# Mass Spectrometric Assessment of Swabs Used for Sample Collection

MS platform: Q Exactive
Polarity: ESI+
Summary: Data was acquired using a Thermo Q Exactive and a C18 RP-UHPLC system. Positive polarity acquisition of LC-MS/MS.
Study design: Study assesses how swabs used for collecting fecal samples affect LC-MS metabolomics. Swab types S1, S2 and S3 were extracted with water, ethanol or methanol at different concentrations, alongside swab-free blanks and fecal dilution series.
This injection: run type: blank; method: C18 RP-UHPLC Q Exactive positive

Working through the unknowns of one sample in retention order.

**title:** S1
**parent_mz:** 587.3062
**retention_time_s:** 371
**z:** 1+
- 67.055 / 12 C5H7+
- 69.070 / 8 C5H9+
- 79.054 / 11 C6H7+
- 81.070 / 7 C6H9+
- 89.060 / 19 C4H9O2+
- 91.054 / 11 C7H7+
- 93.070 / 14 C7H9+
- 95.086 / 69 C7H11+
- 105.070 / 11 C8H9+
- 107.086 / 12 C8H11+
- 117.070 / 11 C9H9+
- 119.086 / 15 C9H11+
- 121.101 / 8 C9H13+
- 129.070 / 19 C10H9+
- 131.086 / 7 C10H11+
- 133.086 / 9
- 133.101 / 14
- 143.086 / 13 C11H11+
- 145.101 / 17 C11H13+
- 157.101 / 18 C12H13+
- 159.117 / 6 C12H15+
- 171.117 / 20 C13H15+
- 185.133 / 13 C14H17+
- 199.169 / 25 C12H23O2+
- 225.185 / 10 C14H25O2+
- 227.180 / 100 C17H23+
- 228.183 / 9
- 288.180 / 11
//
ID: Ion formula probably C29H47O12+. Estimated probability 0.59.

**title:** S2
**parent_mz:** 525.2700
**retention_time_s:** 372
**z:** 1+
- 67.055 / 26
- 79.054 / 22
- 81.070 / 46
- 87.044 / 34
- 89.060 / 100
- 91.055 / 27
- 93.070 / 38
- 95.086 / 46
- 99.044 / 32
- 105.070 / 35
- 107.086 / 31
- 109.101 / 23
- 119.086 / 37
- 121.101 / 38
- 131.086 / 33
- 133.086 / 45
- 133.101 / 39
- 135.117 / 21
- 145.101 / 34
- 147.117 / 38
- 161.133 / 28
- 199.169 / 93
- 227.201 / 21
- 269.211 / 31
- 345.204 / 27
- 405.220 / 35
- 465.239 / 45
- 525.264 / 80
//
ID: Low-mass fragments fit 161.133 C12H17+, 147.117 C11H15+, 145.101 C11H13+, 135.117 C10H15+, 131.086 C10H11+, 121.101 C9H13+, 119.086 C9H11+, 109.101 C8H13+, 107.086 C8H11+, 105.070 C8H9+, 95.086 C7H11+, 93.070 C7H9+, 91.055 C7H7+, 89.060 C4H9O2+, 87.044 C4H7O2+, 81.070 C6H9+, 79.054 C6H7+, 67.055 C5H7+. No formula scored well. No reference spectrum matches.

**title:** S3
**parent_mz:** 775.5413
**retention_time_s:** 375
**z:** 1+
- 57.070 / 18 C4H9+
- 71.086 / 21 C5H11+
- 73.029 / 3
- 73.065 / 11 C4H9O+
- 79.055 / 2
- 81.034 / 2
- 81.070 / 2
- 83.086 / 3
- 85.101 / 22 C6H13+
- 87.044 / 17 C4H7O2+
- 89.060 / 100 C4H9O2+
- 90.063 / 2
- 91.054 / 1
- 95.086 / 2
- 99.117 / 2
- 107.070 / 2
- 113.060 / 1
- 117.091 / 10 C6H13O2+
- 131.070 / 4
- 133.086 / 40
- 141.164 / 2
- 175.096 / 2
- 177.112 / 8
- 185.190 / 1
- 229.216 / 2
- 281.248 / 4 C18H33O2+
- 282.251 / 2
- 447.348 / 4
//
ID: Tentatively CCCCCCCCCCOCCOCCOCCOCCOCCOCCOCCOCCOCCOCCOCCOCCOCCOCCO or a related isomer (C38H78O15, [M+H]+). Estimated probability 0.50.
Candidates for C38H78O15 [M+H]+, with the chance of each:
CCCCCCCCCCOCCOCCOCCOCCOCCOCCOCCOCCOCCOCCOCCOCCOCCOCCO, p=0.16
none of these, p=0.84

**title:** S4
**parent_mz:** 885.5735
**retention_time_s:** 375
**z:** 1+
- 57.070 / 14 C4H9+
- 67.055 / 5 C5H7+
- 69.070 / 3
- 71.086 / 8 C5H11+
- 73.029 / 16 C3H5O2+
- 73.065 / 13 C4H9O+
- 79.054 / 9 C6H7+
- 81.034 / 15 C5H5O+
- 81.070 / 6 C6H9+
- 83.049 / 6 C5H7O+
- 83.086 / 3
- 85.101 / 9 C6H13+
- 87.044 / 28 C4H7O2+
- 89.060 / 100 C4H9O2+
- 91.054 / 7 C7H7+
- 93.070 / 7 C7H9+
- 95.049 / 8 C6H7O+
- 95.086 / 5 C7H11+
- 105.070 / 7 C8H9+
- 113.060 / 6 C6H9O2+
- 117.070 / 6 C9H9+
- 117.091 / 13 C6H13O2+
- 131.070 / 3
- 131.086 / 3
- 133.086 / 53
- 177.112 / 16
- 188.103 / 5
- 447.349 / 7 C28H47O4+
//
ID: Ion formula probably C42H86NaO17+. Another ion of the same compound would help confirm this. Estimated probability 0.70.

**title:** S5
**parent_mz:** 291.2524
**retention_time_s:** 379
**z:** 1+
- 57.070 / 27 C4H9+
- 71.086 / 27 C5H11+
- 73.065 / 2
- 83.086 / 2
- 85.101 / 27 C6H13+
- 89.060 / 100
- 90.063 / 1
- 99.117 / 2
- 107.070 / 5 C4H11O3+
- 133.086 / 15
- 151.097 / 19 C6H15O4+
//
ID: Tentatively 2-[2-(2-decoxyethoxy)ethoxy]ethanol, CCCCCCCCCCOCCOCCOCCO or a related isomer (C16H34O4, [M+H]+). Likely class: Organooxygen compounds. Estimated probability 0.54.
Candidates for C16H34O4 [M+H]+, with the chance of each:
2-[2-(2-decoxyethoxy)ethoxy]ethanol, CCCCCCCCCCOCCOCCOCCO, p=0.54
2-[2-(2-decan-2-yloxyethoxy)ethoxy]ethanol, CCCCCCCCC(C)OCCOCCOCCO, p=0.04
none of these, p=0.42

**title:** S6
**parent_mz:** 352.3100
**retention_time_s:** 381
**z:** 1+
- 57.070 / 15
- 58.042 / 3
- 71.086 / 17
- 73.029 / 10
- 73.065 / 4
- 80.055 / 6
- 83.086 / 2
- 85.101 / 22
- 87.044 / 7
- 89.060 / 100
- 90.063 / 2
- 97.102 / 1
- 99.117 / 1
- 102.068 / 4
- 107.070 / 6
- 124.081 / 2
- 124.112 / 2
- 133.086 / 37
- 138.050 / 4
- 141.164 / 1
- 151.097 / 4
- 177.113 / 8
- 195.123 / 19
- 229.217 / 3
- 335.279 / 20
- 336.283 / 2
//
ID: Low-mass fragments fit 107.070 C4H11O3+, 89.060 C4H9O2+, 87.044 C4H7O2+, 85.101 C6H13+, 73.029 C3H5O2+, 71.086 C5H11+, 57.070 C4H9+. No formula scored well. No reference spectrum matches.

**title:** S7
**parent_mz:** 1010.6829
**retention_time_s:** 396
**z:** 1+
- 57.070 / 2
- 71.086 / 1
- 73.029 / 1
- 73.065 / 2
- 81.070 / 1
- 85.101 / 1
- 87.044 / 6 C4H7O2+
- 89.060 / 28 C4H9O2+
- 95.086 / 2
- 117.091 / 2
- 131.070 / 1
- 133.086 / 14
- 177.112 / 3
- 227.201 / 100 C14H27O2+
- 228.204 / 6
- 271.227 / 2
//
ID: Likely formula C48H96O20 ([M+NH4]+, ion C48H100NO20+). Estimated probability 0.89.
Candidates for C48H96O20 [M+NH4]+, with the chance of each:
CCCCCCCCCCCC(=O)OCCOCCOCCOCCOCCOCCOCCOCCOCCOCCOCCOCCOCCOCCOCCOCCOCCOCCO (in silico), p=0.19
none of these, p=0.81

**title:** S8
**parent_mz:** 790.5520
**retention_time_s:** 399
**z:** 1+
- 57.070 / 2
- 71.086 / 1
- 87.044 / 3
- 89.060 / 22 C4H9O2+
- 95.086 / 1
- 133.086 / 11
- 177.112 / 3
- 227.201 / 100 C14H27O2+
- 228.204 / 6
- 271.227 / 2
//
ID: [M+NH4]+ of C38H76O15; probably CCCCCCCCCCCC(=O)OCCOCCOCCOCCOCCOCCOCCOCCOCCOCCOCCOCCOCCO or a near isomer. Likely class: Fatty Acyls. Estimated probability 0.73.
Candidates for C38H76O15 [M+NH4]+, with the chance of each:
CCCCCCCCCCCC(=O)OCCOCCOCCOCCOCCOCCOCCOCCOCCOCCOCCOCCOCCO, p=0.73
none of these, p=0.27

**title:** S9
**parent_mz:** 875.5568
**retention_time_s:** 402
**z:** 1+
- 57.070 / 2
- 59.050 / 1
- 71.086 / 1
- 73.029 / 1
- 87.044 / 6 C4H7O2+
- 89.060 / 15 C4H9O2+
- 95.086 / 2
- 103.039 / 11 C4H7O3+
- 131.070 / 2
- 133.086 / 8
- 147.065 / 1
- 177.112 / 2
- 227.201 / 100 C14H27O2+
- 228.204 / 7
- 285.207 / 1
//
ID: Ion formula probably C42H83O18+. Estimated probability 0.80.

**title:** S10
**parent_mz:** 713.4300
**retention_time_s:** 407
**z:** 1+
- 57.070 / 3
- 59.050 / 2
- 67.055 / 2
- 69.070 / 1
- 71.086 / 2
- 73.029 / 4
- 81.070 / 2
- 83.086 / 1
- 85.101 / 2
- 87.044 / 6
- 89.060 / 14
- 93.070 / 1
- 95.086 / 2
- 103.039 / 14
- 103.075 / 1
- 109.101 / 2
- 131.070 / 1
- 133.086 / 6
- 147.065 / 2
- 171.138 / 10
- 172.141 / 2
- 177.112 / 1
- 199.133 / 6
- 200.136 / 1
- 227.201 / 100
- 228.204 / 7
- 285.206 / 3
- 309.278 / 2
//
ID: Low-mass fragments fit 103.039 C4H7O3+, 89.060 C4H9O2+, 87.044 C4H7O2+. Candidate ion formulas, none certain: C34H65O15+ (score 0.21, explains 92%). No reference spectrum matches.

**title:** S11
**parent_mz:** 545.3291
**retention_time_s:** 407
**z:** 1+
- 227.200 / 1
- 305.157 / 3 C12H26NaO7+
- 319.136 / 3 C12H24NaO8+
- 345.153 / 1 C14H26NaO8+
- 363.163 / 16 C14H28NaO9+
- 364.166 / 1
- 487.325 / 13
- 488.327 / 1
- 545.330 / 100 precursor
//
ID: Tentatively CCCCCCCCCCCC(=O)OCCOCCOCCOCCOCCOCCOCC(=O)O or a related isomer (C26H50O10, [M+Na]+). Estimated probability 0.68.
Candidates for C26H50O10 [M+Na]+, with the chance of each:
CCCCCCCCCCCC(=O)OCCOCCOCCOCCOCCOCCOCC(=O)O, p=0.68
polysorbate 20, CCCCCCCCCCCC(=O)OCCOCC(OCCO)C1OCC(OCCO)C1OCCO, p=0.04
none of these, p=0.28

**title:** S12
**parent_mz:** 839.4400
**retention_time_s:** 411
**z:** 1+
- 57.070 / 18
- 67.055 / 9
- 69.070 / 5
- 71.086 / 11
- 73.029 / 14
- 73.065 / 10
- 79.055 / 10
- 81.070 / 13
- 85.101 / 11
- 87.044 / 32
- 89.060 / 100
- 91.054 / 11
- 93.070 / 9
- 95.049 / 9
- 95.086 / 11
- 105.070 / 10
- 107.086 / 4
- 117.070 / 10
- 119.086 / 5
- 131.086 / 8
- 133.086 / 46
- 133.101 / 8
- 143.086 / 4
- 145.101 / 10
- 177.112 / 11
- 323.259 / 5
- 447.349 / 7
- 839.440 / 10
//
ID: Low-mass fragments fit 145.101 C11H13+, 131.086 C10H11+, 117.070 C9H9+, 105.070 C8H9+, 95.086 C7H11+, 93.070 C7H9+, 91.054 C7H7+, 89.060 C4H9O2+, 87.044 C4H7O2+, 85.101 C6H13+, 81.070 C6H9+, 79.055 C6H7+, 73.029 C3H5O2+, 71.086 C5H11+, 69.070 C5H9+, 67.055 C5H7+, 57.070 C4H9+. No formula scored well. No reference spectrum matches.

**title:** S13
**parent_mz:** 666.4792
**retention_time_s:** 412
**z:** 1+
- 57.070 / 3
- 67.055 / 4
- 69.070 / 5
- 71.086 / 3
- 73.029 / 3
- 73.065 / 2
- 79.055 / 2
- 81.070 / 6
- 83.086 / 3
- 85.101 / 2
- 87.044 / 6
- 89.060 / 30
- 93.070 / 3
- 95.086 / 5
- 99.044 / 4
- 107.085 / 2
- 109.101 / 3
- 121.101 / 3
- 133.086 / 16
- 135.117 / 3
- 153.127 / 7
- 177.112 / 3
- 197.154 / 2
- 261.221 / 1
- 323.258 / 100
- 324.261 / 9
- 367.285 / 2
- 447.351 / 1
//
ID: Low-mass fragments fit 95.086 C7H11+, 89.060 C4H9O2+, 87.044 C4H7O2+, 81.070 C6H9+. Candidate ion formulas, none certain: C34H68NO11+ (score 0.23, explains 94%). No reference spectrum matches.

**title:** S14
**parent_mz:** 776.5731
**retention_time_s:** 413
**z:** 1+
- 57.070 / 14 C4H9+
- 67.055 / 9 C5H7+
- 71.086 / 18 C5H11+
- 73.029 / 10 C3H5O2+
- 73.065 / 9 C4H9O+
- 79.054 / 8 C6H7+
- 81.070 / 13 C6H9+
- 85.101 / 13 C6H13+
- 87.044 / 32 C4H7O2+
- 89.060 / 100 C4H9O2+
- 91.054 / 7 C7H7+
- 93.070 / 10 C7H9+
- 95.086 / 8 C7H11+
- 105.070 / 6 C8H9+
- 107.085 / 9 C8H11+
- 117.091 / 9 C6H13O2+
- 119.086 / 6 C9H11+
- 121.101 / 6 C9H13+
- 131.070 / 6 C6H11O3+
- 131.086 / 10 C10H11+
- 133.086 / 49
- 145.101 / 7 C11H13+
- 159.117 / 7 C12H15+
- 177.112 / 11
- 185.133 / 5 C14H17+
- 227.201 / 13 C14H27O2+
- 228.204 / 8
- 339.269 / 10 C24H35O+
//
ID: Likely formula C38H78O14 ([M+NH4]+, ion C38H82NO14+). Estimated probability 0.74.
Candidates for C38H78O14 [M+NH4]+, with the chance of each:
CCCCCCCCCCCCOCCOCCOCCOCCOCCOCCOCCOCCOCCOCCOCCOCCOCCO, p=0.18
none of these, p=0.82

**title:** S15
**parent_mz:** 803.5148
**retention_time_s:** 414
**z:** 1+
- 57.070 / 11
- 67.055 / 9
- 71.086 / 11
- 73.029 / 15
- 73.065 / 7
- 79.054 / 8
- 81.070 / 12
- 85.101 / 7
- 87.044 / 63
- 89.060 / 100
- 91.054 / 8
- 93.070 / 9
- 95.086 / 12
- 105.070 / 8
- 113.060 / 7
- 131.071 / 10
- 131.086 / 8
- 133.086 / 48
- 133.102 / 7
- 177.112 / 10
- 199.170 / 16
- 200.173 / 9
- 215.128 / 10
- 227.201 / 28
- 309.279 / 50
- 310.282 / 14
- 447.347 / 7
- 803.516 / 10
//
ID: Low-mass fragments fit 131.086 C10H11+, 105.070 C8H9+, 95.086 C7H11+, 93.070 C7H9+, 91.054 C7H7+, 89.060 C4H9O2+, 87.044 C4H7O2+, 85.101 C6H13+, 81.070 C6H9+, 79.054 C6H7+, 73.029 C3H5O2+, 71.086 C5H11+, 67.055 C5H7+, 57.070 C4H9+. No formula scored well. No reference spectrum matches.

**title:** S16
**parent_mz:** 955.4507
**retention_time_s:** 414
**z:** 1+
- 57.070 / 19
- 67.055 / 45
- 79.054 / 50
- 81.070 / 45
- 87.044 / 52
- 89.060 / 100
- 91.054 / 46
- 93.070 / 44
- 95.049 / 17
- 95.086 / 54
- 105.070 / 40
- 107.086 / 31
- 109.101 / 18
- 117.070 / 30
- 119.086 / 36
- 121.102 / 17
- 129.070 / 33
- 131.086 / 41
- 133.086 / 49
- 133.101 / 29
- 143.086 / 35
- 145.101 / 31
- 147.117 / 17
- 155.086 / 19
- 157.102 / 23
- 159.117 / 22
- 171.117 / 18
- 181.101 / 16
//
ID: Low-mass fragments fit 171.117 C13H15+, 159.117 C12H15+, 157.102 C12H13+, 155.086 C12H11+, 147.117 C11H15+, 145.101 C11H13+, 143.086 C11H11+, 131.086 C10H11+, 129.070 C10H9+, 121.102 C9H13+, 119.086 C9H11+, 117.070 C9H9+, 109.101 C8H13+, 107.086 C8H11+, 105.070 C8H9+, 95.086 C7H11+, 93.070 C7H9+, 91.054 C7H7+, 89.060 C4H9O2+, 87.044 C4H7O2+, 81.070 C6H9+, 79.054 C6H7+, 67.055 C5H7+, 57.070 C4H9+. No formula scored well. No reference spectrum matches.

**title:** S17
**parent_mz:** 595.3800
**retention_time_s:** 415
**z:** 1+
- 57.070 / 14 C4H9+
- 67.055 / 9 C5H7+
- 69.070 / 7 C5H9+
- 71.086 / 14 C5H11+
- 73.029 / 21 C3H5O2+
- 73.065 / 10 C4H9O+
- 79.055 / 7 C6H7+
- 80.055 / 12
- 81.070 / 10 C6H9+
- 83.086 / 6 C6H11+
- 85.101 / 12 C6H13+
- 87.044 / 29 C4H7O2+
- 89.060 / 100
- 93.070 / 6 C7H9+
- 95.086 / 8 C7H11+
- 99.044 / 19 C5H7O2+
- 102.068 / 6
- 103.039 / 7 C4H7O3+
- 105.070 / 6 C8H9+
- 109.101 / 7 C8H13+
- 117.091 / 3
- 133.086 / 36
- 177.112 / 12
- 225.221 / 8 C15H29O+
- 227.201 / 22 C14H27O2+
- 297.242 / 23
- 309.279 / 10 C20H37O2+
- 595.383 / 96 precursor
//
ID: Tentatively CCCCCCCCCc1ccc(OCCOCCOCCOCCOCCOCCOCCOCCO)cc1 or a related isomer (C31H56O9, [M+Na]+). Likely class: Phenol ethers. Another ion of the same compound would help confirm this. Estimated probability 0.51.

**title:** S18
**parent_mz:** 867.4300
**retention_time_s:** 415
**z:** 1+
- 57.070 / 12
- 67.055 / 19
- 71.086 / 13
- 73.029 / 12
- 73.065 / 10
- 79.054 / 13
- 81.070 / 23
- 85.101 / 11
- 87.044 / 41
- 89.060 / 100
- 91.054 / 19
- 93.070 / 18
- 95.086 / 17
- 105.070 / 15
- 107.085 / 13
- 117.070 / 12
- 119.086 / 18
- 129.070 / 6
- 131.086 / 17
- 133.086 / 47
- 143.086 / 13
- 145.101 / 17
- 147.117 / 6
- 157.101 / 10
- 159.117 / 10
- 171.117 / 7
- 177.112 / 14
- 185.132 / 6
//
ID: Low-mass fragments fit 171.117 C13H15+, 159.117 C12H15+, 157.101 C12H13+, 147.117 C11H15+, 145.101 C11H13+, 143.086 C11H11+, 131.086 C10H11+, 129.070 C10H9+, 119.086 C9H11+, 117.070 C9H9+, 107.085 C8H11+, 105.070 C8H9+, 95.086 C7H11+, 93.070 C7H9+, 91.054 C7H7+, 89.060 C4H9O2+, 87.044 C4H7O2+, 85.101 C6H13+, 81.070 C6H9+, 79.054 C6H7+, 73.029 C3H5O2+, 71.086 C5H11+, 67.055 C5H7+, 57.070 C4H9+. No formula scored well. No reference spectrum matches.

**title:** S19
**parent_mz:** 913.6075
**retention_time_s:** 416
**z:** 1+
- 57.070 / 5 C4H9+
- 67.055 / 9 C5H7+
- 71.086 / 7 C5H11+
- 73.029 / 18 C3H5O2+
- 79.055 / 14 C6H7+
- 81.034 / 4 C5H5O+
- 81.070 / 13 C6H9+
- 87.044 / 50 C4H7O2+
- 89.060 / 100 C4H9O2+
- 91.054 / 18 C7H7+
- 93.070 / 8 C7H9+
- 95.086 / 16 C7H11+
- 105.070 / 16 C8H9+
- 107.086 / 8 C8H11+
- 119.086 / 7 C9H11+
- 129.070 / 7 C10H9+
- 131.086 / 7 C10H11+
- 133.086 / 41
- 145.102 / 8 C11H13+
- 177.113 / 15
- 185.132 / 6 C14H17+
- 224.753 / 5
- 227.201 / 5 C14H27O2+
- 447.348 / 6
- 454.929 / 5
- 602.440 / 5
- 775.409 / 5
- 848.796 / 5
//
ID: Tentatively CCCCCCCCCCCCOCCOCCOCCOCCOCCOCCOCCOCCOCCOCCOCCOCCOCCOCCOCCOCCO or a related isomer (C44H90O17, [M+Na]+). Another ion of the same compound would help confirm this. Estimated probability 0.51.
